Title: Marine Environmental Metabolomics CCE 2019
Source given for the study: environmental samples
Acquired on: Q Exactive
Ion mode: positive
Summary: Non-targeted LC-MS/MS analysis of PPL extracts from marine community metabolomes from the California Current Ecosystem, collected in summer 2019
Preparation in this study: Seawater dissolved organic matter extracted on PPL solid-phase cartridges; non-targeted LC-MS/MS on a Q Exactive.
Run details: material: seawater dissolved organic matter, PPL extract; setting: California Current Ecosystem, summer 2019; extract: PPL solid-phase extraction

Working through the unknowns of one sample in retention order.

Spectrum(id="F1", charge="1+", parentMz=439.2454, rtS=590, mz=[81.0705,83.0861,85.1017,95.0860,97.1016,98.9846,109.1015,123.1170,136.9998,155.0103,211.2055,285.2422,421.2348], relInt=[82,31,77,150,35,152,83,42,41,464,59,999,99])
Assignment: Assigned ions: 155.0103 C3H8O5P+, 109.1015 C8H13+, 98.9846 H4O4P+, 95.0860 C7H11+. Ion formula C20H40O8P+; adduct and structure open.

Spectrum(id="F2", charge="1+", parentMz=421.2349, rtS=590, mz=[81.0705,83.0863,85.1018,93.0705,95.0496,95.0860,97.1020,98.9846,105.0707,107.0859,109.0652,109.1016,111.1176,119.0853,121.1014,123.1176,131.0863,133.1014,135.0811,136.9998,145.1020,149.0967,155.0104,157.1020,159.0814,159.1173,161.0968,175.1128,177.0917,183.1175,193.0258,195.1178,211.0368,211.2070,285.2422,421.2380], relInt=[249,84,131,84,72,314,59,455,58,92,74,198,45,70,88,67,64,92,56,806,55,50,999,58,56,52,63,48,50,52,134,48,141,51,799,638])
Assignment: Fragments: 155.0104 C3H8O5P+, 136.9998 C3H6O4P+, 109.1016 C8H13+, 98.9846 H4O4P+, 95.0860 C7H11+, 81.0705 C6H9+. A weak lead: LPG 14:0, C20H41O9P, [M+H-2H2O]+.

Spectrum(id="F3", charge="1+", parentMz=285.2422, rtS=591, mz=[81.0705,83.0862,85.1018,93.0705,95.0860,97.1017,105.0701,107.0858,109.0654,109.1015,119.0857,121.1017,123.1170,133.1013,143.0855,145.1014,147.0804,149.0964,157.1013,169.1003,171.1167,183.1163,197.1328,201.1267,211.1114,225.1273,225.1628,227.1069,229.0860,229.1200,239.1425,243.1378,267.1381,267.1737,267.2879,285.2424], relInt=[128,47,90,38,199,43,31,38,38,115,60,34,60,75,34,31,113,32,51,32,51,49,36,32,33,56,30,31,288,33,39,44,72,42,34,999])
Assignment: Peaks explained: 109.1015 C8H13+, 95.0860 C7H11+, 85.1018 C6H13+, 81.0705 C6H9+. Ion formula probably C17H33O3+.

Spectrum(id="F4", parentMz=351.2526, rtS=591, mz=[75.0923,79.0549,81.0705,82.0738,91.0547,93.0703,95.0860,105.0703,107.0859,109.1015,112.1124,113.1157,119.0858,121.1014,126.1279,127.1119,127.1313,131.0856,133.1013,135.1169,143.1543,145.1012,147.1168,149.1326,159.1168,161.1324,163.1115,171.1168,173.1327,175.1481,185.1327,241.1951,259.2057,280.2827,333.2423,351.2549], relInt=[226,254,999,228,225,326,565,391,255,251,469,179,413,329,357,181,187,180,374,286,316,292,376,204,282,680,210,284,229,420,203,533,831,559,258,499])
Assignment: Losses from the precursor: H2O to 333.2423. A weak lead: MG 18:4, C21H34O4, [M+H]+.

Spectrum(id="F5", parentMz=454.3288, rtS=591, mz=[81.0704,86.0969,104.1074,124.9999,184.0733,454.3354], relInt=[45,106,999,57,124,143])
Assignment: Fragment formulas: 184.0733 C5H15NO4P+, 104.1074 C5H14NO+, 86.0969 C5H12N+. Likely the lipid LPC O-14:0 (C22H48NO6P, [M+H]+).

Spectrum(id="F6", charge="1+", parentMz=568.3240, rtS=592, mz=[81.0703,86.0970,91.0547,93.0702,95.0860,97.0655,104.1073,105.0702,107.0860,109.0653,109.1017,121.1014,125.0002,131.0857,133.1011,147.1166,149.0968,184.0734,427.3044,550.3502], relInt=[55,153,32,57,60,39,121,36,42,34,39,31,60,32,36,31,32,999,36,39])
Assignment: Assigned ions: 184.0734 C5H15NO4P+, 86.0970 C5H12N+. A weak lead: PC 18:1;O2, C26H50NO10P, [M+H]+.

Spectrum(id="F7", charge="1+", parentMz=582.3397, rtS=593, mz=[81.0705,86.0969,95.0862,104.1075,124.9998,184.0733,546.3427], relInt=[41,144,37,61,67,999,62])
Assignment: Fragments with one fitting formula: 104.1075 C5H14NO+, 86.0969 C5H12N+. Formula candidates: C32H49NNaO7+ (score 0.22, explains 90%).

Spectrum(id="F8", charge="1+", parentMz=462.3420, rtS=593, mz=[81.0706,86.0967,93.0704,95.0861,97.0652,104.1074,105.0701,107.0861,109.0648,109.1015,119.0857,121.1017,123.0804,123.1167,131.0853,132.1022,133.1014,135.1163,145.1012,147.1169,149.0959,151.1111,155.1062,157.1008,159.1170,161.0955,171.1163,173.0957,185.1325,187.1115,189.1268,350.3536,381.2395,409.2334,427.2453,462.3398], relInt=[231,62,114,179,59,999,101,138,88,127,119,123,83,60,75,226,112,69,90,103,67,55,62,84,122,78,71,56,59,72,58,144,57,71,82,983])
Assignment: Formula candidates: C24H48NO7+ (score 0.61, explains 76%). Assuming C24H48NO7+: main product ions: 109.1015 C8H13+, 107.0861 C8H11+, 95.0861 C7H11+, 81.0706 C6H9+.

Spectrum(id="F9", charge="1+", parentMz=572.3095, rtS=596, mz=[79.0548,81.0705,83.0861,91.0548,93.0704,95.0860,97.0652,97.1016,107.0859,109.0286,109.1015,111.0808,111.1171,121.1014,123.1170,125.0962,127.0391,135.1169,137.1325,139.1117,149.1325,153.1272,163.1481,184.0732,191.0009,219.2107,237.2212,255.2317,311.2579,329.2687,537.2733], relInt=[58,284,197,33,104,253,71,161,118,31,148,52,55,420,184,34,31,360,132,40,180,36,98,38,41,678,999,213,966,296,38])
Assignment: Likely the lipid SQMG 16:1 (C25H46O11S, [M+NH4]+).

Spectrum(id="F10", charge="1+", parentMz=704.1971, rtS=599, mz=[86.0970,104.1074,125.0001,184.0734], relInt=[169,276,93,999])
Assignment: Fragments with one fitting formula: 104.1074 C5H14NO+, 86.0970 C5H12N+.

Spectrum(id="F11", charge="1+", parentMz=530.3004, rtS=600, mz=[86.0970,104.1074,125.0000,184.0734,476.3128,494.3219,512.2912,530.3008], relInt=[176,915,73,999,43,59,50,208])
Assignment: Fragments with one fitting formula: 104.1074 C5H14NO+, 86.0970 C5H12N+. Formula candidates: C32H40N3O4+ (score 0.22, explains 86%).

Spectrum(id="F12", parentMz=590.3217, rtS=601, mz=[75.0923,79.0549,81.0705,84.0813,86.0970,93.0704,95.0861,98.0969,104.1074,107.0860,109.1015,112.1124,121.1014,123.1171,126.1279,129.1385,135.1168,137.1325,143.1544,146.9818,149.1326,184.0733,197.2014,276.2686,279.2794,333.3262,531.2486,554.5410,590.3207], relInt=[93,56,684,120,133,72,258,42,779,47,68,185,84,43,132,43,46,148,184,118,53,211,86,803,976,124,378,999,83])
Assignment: Ion formula C30H50NNaO7P+; adduct and structure open. A better scan would help confirm this.

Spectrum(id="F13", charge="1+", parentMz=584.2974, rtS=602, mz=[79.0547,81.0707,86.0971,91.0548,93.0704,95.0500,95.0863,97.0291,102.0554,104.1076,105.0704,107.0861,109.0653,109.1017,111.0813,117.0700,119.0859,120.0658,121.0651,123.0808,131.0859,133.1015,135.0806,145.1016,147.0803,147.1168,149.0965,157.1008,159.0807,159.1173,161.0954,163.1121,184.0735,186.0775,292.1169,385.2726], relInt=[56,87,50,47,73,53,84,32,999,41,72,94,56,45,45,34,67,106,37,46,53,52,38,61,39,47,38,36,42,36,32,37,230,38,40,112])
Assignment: Ion formula probably C29H47NO9P+. A better scan would help confirm this.

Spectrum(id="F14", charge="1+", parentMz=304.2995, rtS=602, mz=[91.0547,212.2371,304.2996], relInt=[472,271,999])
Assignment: Peaks explained: 212.2371 C14H30N+, 91.0547 C7H7+. Benzododecinium, CCCCCCCCCCCC[N+](C)(C)Cc1ccccc1 or a close isomer (C21H38N, [M]+).
Candidates for C21H38N [M]+, with the chance of each: Benzododecinium, CCCCCCCCCCCC[N+](C)(C)Cc1ccccc1 0.97 | other 0.03

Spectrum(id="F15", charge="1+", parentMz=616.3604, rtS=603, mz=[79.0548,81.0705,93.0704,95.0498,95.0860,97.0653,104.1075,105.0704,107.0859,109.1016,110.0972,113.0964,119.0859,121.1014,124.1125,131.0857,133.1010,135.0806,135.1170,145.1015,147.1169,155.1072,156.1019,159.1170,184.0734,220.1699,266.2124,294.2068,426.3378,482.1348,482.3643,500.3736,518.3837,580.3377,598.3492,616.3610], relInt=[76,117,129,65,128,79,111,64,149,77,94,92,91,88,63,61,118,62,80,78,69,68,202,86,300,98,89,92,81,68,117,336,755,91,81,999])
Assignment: Fragments with one fitting formula: 119.0859 C9H11+, 113.0964 C7H13O+, 110.0972 C7H12N+, 107.0859 C8H11+, 104.1075 C5H14NO+, 95.0860 C7H11+, 93.0704 C7H9+, 81.0705 C6H9+.
